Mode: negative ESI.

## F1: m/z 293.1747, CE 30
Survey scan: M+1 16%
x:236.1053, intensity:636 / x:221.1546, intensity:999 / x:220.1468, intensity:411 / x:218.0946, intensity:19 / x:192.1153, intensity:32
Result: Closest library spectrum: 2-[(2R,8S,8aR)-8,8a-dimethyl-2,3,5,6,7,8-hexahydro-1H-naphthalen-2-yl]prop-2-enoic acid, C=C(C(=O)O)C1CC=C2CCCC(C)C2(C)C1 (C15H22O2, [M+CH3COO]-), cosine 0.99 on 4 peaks; too weak to name it. Formula candidates: C17H25O4- (100% of fragment height). RT 10.9 min.

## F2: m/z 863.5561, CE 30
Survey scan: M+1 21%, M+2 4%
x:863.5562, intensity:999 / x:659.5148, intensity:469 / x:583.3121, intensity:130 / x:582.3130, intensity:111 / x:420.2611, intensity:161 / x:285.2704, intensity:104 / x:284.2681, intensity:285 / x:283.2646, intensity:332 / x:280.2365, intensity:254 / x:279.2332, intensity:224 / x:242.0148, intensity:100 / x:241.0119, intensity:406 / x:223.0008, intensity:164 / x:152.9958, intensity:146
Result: Probably PI 36:2, C45H83O13P, as [M-H]-. What was isolated is the M+2 isotope of that ion. RT 10.8 min.

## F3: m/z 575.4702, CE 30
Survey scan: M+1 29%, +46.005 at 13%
x:575.4664, intensity:60, id:C36H63O5- precursor / x:477.2754, intensity:40 / x:409.0074, intensity:34 / x:311.2225, intensity:324, id:C18H31O4- / x:293.2121, intensity:470, id:C18H29O3- / x:291.1990, intensity:31 / x:281.2487, intensity:999, id:C18H33O2- / x:275.2014, intensity:54, id:C18H27O2- / x:171.1024, intensity:44, id:C9H15O3-
Result: Ion formula probably C36H63O5-. Class: Fatty Acyls. RT 11.0 min.

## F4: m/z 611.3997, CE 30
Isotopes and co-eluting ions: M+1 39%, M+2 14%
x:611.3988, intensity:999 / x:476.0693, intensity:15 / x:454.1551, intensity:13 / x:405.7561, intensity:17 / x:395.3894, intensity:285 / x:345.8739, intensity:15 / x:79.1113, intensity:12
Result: Formula candidates: C30H59O12- (47% of fragment height); C37H55O7- (47% of fragment height). RT 10.8 min.

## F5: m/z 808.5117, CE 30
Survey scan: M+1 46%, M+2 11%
x:740.5241, intensity:91 / x:478.2936, intensity:45 / x:476.2778, intensity:13 / x:283.2647, intensity:22 / x:281.2486, intensity:541, id:C18H33O2- / x:279.2330, intensity:999, id:C18H31O2- / x:277.2176, intensity:50, id:C18H29O2- / x:196.0378, intensity:20 / x:140.0118, intensity:23
Result: Probably PE 36:3, C41H76NO8P, as [M-H+HCOONa]-. Another ion of the same compound would help confirm this. RT 11.1 min.

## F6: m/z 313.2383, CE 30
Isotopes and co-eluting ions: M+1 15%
x:313.2383, intensity:999, id:C18H33O4- precursor / x:295.2279, intensity:256, id:C18H31O3- (H2O lost) / x:277.2173, intensity:160, id:C18H29O2- (2 H2O lost) / x:255.2330, intensity:151, id:C16H31O2- (C2H2O2 lost) / x:201.1134, intensity:552, id:C10H17O4- / x:183.1390, intensity:379, id:C11H19O2- / x:148.8499, intensity:122 / x:148.8440, intensity:131 / x:148.8386, intensity:150 / x:148.8320, intensity:388 / x:148.8202, intensity:147 / x:129.0916, intensity:165, id:C7H13O2- / x:99.0809, intensity:108, id:C6H11O- / x:75.0084, intensity:136, id:C2H3O3-
Result: Ion C18H33O4-, likely [M-H]- of C18H34O4; structure open. Class: Fatty Acyls. RT 10.9 min.

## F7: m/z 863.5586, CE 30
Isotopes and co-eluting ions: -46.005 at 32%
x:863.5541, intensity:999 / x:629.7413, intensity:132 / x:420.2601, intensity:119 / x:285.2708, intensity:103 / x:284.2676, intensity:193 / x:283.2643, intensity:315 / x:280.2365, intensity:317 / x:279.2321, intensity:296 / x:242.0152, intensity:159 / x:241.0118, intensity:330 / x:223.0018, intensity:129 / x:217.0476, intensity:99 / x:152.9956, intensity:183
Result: Ion formula probably C45H82O13P-. What was isolated is the M+2 isotope of that ion. RT 11.0 min.

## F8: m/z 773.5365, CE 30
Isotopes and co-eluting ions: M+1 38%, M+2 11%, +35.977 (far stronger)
x:773.5348, intensity:90, id:C42H78O10P- precursor / x:713.5602, intensity:883 / x:450.4986, intensity:54 / x:408.0349, intensity:55 / x:406.2809, intensity:55 / x:406.2450, intensity:53 / x:283.2639, intensity:211, id:C18H35O2- / x:281.2484, intensity:227, id:C18H33O2- / x:280.2380, intensity:60 / x:279.2329, intensity:999, id:C18H31O2- / x:198.9798, intensity:49, id:C7H4O5P- / x:168.0426, intensity:171, id:C8H8O4-•
Result: Ion formula probably C42H78O10P-. RT 11.1 min.

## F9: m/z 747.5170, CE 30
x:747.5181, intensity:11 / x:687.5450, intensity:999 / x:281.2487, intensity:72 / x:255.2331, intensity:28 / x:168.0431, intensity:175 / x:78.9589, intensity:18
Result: Composition C40H76O10P-; not identified further. This scan alone may not settle the call. The spectrum may be mixed. RT 10.9 min.

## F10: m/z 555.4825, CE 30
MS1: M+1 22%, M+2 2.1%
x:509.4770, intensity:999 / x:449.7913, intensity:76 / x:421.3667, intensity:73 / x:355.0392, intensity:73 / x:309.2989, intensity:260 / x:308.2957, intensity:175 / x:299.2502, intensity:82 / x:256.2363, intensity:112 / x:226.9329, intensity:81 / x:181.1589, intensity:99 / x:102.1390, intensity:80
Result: Composition C33H64NO5-; not identified further. What was isolated is the M+1 isotope of that ion. RT 10.9 min.

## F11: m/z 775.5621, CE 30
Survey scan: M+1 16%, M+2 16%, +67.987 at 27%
x:747.3392, intensity:31 / x:715.5394, intensity:999, id:C39H76N2O7P- (C2H4O2 lost) / x:599.6301, intensity:24 / x:528.8014, intensity:29 / x:390.4107, intensity:27 / x:282.2521, intensity:42 / x:281.2484, intensity:36 / x:280.2360, intensity:58 / x:279.2331, intensity:105, id:C18H31O2- / x:255.2330, intensity:25 / x:227.2013, intensity:65, id:C14H27O2- / x:222.1328, intensity:26 / x:168.0430, intensity:540, id:C4H11NO4P- / x:78.9585, intensity:76, id:O3P-
Result: Probably SM 35:2;O3, C40H79N2O7P, as [M+HCOO]-. RT 10.8 min.

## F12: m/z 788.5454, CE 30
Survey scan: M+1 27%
x:728.5208, intensity:179, id:C40H75NO8P- (C2H4O2 lost) / x:701.5076, intensity:130 / x:420.2618, intensity:131 / x:419.2567, intensity:122 / x:285.2704, intensity:173 / x:284.2677, intensity:354 / x:283.2644, intensity:428, id:C18H35O2- / x:281.2495, intensity:631, id:C18H33O2- / x:280.2372, intensity:109 / x:279.2330, intensity:999, id:C18H31O2- / x:265.2173, intensity:322, id:C17H29O2- / x:241.2175, intensity:396, id:C15H29O2- / x:239.2019, intensity:502, id:C15H27O2- / x:152.9955, intensity:288, id:C3H6O5P-
Result: Ion C42H79NO10P-, likely [M+HCOO]- of C41H78NO8P; structure open. Class: Glycerophospholipids. RT 11.1 min.

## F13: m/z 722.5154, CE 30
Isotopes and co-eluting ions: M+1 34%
x:483.3452, intensity:25 / x:462.2991, intensity:110, id:C23H45NO6P- / x:460.2842, intensity:31 / x:444.2865, intensity:38 / x:363.4472, intensity:24 / x:281.2500, intensity:25 / x:279.2328, intensity:402, id:C18H31O2- / x:277.2173, intensity:999, id:C18H29O2- / x:148.8575, intensity:33 / x:148.8471, intensity:61 / x:148.8372, intensity:92 / x:148.8257, intensity:68 / x:148.8165, intensity:42 / x:148.8067, intensity:25
Result: Probably PE O-36:5, C41H74NO7P, as [M-H]-. RT 11.0 min.

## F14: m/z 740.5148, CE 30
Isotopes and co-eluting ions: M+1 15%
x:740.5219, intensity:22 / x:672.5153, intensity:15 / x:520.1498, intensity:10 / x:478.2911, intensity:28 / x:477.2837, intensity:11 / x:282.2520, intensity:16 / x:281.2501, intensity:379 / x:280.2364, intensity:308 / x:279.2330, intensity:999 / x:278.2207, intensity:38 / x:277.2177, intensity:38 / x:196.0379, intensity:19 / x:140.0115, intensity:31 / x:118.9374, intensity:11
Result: Tentatively the lipid PE 36:4 (C41H74NO8P, [M-H]-). What was isolated is the M+2 isotope of that ion. RT 10.9 min.

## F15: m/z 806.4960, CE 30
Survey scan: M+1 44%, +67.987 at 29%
x:738.5065, intensity:61 / x:643.1328, intensity:12 / x:528.5377, intensity:11 / x:478.2907, intensity:12 / x:476.2795, intensity:36 / x:281.2486, intensity:69, id:C18H33O2- / x:279.2329, intensity:999, id:C18H31O2- / x:277.2174, intensity:112, id:C18H29O2- / x:196.0379, intensity:15 / x:140.0114, intensity:21
Result: Tentatively the lipid PE 36:4 (C41H74NO8P, [M-H+HCOONa]-). Another ion of the same compound would help confirm this. RT 10.8 min.

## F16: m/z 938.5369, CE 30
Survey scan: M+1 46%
x:561.4176, intensity:52 / x:417.7911, intensity:57 / x:388.0259, intensity:53 / x:280.2783, intensity:48 / x:277.9752, intensity:52 / x:270.2230, intensity:55 / x:207.0760, intensity:49 / x:176.9966, intensity:54 / x:146.9026, intensity:49 / x:112.9855, intensity:999, id:C2F3O2- / x:88.8938, intensity:47
Result: Ion formula probably C47H80F3NO12P-. Another ion of the same compound would help confirm this. RT 11.1 min.

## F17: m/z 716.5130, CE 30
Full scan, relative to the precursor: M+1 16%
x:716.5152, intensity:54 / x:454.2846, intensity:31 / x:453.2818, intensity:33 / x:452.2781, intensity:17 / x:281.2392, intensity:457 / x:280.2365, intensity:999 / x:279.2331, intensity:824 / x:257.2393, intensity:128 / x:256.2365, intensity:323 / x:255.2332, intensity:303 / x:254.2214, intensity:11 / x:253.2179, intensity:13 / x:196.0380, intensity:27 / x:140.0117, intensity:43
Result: Ion formula probably C39H73NO8P-. What was isolated is the M+2 isotope of that ion. RT 11.0 min.

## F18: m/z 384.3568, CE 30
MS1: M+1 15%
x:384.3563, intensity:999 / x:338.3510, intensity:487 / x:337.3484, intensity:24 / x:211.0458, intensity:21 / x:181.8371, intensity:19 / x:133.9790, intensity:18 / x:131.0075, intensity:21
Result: Composition C24H47O3-; not identified further. What was isolated is the M+1 isotope of that ion. RT 10.8 min.

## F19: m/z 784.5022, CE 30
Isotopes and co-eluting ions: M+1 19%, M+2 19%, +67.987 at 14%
x:716.5159, intensity:104 / x:417.2412, intensity:50 / x:406.2036, intensity:32 / x:283.2637, intensity:166, id:C18H35O2- / x:281.2484, intensity:252, id:C18H33O2- / x:281.2380, intensity:124 / x:280.2364, intensity:726 / x:279.2329, intensity:999, id:C18H31O2- / x:257.2390, intensity:59 / x:256.2366, intensity:205 / x:255.2335, intensity:199, id:C16H31O2- / x:152.9962, intensity:109 / x:140.0115, intensity:39 / x:78.9588, intensity:38
Result: Tentatively the lipid PE O-38:6 (C43H76NO7P, [M+Cl]-). Another ion of the same compound would help confirm this. RT 11.0 min.

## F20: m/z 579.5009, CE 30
x:579.4990, intensity:48, id:C36H67O5- precursor / x:423.2483, intensity:22 / x:406.1760, intensity:22 / x:315.2540, intensity:37 / x:313.2385, intensity:136, id:C18H33O4- / x:297.2436, intensity:405, id:C18H33O3- / x:295.2279, intensity:870, id:C18H31O3- / x:283.2643, intensity:999, id:C18H35O2- / x:281.2486, intensity:426, id:C18H33O2- / x:277.2175, intensity:255, id:C18H29O2- / x:171.1028, intensity:111, id:C9H15O3- / x:149.1902, intensity:18 / x:100.1143, intensity:17 / x:83.0672, intensity:22
Result: Ion formula probably C36H67O5-. Class: Fatty Acyls. RT 11.1 min.

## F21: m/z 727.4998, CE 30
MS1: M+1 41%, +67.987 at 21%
x:659.5798, intensity:19 / x:659.5137, intensity:999 / x:281.2491, intensity:21 / x:280.2364, intensity:33 / x:279.2327, intensity:62, id:C18H31O2- / x:278.2208, intensity:65 / x:277.2172, intensity:74, id:C18H29O2- / x:270.2523, intensity:15 / x:269.2485, intensity:25 / x:268.2357, intensity:19 / x:266.2212, intensity:20 / x:265.2179, intensity:21 / x:140.0117, intensity:166 / x:78.9587, intensity:39
Result: Tentatively the lipid PE-Cer 34:1;O2 (C36H73N2O6P, [M-H+HCOONa]-). Another ion of the same compound would help confirm this. RT 10.9 min.

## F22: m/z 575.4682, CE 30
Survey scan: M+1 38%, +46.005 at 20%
x:575.4697, intensity:45, id:C36H63O5- precursor / x:406.1123, intensity:16 / x:388.0687, intensity:13 / x:311.2227, intensity:351, id:C18H31O4- / x:293.2122, intensity:291, id:C18H29O3- / x:286.8479, intensity:13 / x:281.2486, intensity:999, id:C18H33O2- / x:275.2012, intensity:46, id:C18H27O2- / x:235.7371, intensity:14 / x:211.1335, intensity:15 / x:171.1027, intensity:69, id:C9H15O3-
Result: Ion formula probably C36H63O5-. Class: Fatty Acyls. RT 10.8 min.

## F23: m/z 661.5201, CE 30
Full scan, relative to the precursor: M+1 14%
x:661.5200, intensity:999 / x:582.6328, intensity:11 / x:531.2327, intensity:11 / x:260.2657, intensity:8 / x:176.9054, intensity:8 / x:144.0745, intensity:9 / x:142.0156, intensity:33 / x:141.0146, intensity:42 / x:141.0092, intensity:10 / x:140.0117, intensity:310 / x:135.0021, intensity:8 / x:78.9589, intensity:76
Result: Probably PE-Cer 34:1;O2, C36H73N2O6P, as [M-H]-. What was isolated is the M+2 isotope of that ion. RT 10.8 min.

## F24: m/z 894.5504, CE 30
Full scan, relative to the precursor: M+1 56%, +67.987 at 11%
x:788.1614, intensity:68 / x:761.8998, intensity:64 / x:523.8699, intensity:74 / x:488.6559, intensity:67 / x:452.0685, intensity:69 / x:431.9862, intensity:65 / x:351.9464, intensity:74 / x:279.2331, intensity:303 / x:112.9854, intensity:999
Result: Ion formula probably C48H81NO12P-. This scan alone may not settle the call. Much of the strong signal is not assigned to this ion. RT 11.1 min.

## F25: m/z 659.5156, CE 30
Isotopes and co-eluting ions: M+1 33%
x:659.5138, intensity:999, id:C36H72N2O6P- precursor / x:365.2209, intensity:9 / x:140.0117, intensity:386, id:C2H7NO4P- / x:78.9589, intensity:68, id:O3P-
Result: Probably PE-Cer 34:1;O2, C36H73N2O6P, as [M-H]-. RT 10.9 min.

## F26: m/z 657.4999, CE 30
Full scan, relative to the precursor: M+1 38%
x:657.4979, intensity:999, id:C36H70N2O6P- precursor / x:627.7062, intensity:45 / x:486.3899, intensity:40 / x:406.3841, intensity:43 / x:406.2953, intensity:39 / x:219.7980, intensity:44 / x:191.1175, intensity:36 / x:140.0117, intensity:525, id:C2H7NO4P- / x:102.1265, intensity:41 / x:100.9163, intensity:48 / x:98.0381, intensity:38 / x:78.9586, intensity:134, id:O3P-
Result: Tentatively the lipid PE-Cer 34:2;O2 (C36H71N2O6P, [M-H]-). RT 10.8 min.

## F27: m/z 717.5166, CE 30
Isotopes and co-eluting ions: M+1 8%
x:717.5159, intensity:48, id:C38H74N2O8P- precursor / x:455.2880, intensity:23 / x:454.2842, intensity:36 / x:283.2555, intensity:15 / x:282.2418, intensity:208 / x:281.2393, intensity:639 / x:280.2363, intensity:999 / x:279.2330, intensity:541, id:C18H31O2- / x:258.2414, intensity:59 / x:257.2391, intensity:187 / x:256.2365, intensity:310 / x:255.2332, intensity:220, id:C16H31O2- / x:196.0378, intensity:18 / x:140.0115, intensity:32
Result: Ion formula probably C38H74N2O8P-. Another ion of the same compound would help confirm this. RT 11.0 min.

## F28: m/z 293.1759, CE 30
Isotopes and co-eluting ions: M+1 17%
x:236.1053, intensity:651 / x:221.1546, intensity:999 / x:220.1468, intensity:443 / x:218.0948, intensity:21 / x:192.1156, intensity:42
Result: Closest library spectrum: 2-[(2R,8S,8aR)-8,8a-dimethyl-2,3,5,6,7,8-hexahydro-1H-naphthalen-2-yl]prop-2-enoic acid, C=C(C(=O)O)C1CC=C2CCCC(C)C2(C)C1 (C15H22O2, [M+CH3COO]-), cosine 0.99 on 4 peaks; too weak to name it. Formula candidates: C17H25O4- (100% of fragment height). RT 11.0 min.

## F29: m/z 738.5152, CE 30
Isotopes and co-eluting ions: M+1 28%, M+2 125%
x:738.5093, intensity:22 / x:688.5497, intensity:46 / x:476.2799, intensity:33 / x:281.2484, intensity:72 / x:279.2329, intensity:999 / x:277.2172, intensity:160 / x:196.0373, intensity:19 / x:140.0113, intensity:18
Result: Formula candidates: C41H72NO10- (91% of fragment height). RT 11.1 min.

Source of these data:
Source: Helicoverpa armigera
Acquired on: Thermo Fusion Tribrid Orbitrap
Sample: time: late response (48 h); medium: artificial diet; material: whole larvae; treatment: artificial diet (control); method: negative mode; sample source: Late
Data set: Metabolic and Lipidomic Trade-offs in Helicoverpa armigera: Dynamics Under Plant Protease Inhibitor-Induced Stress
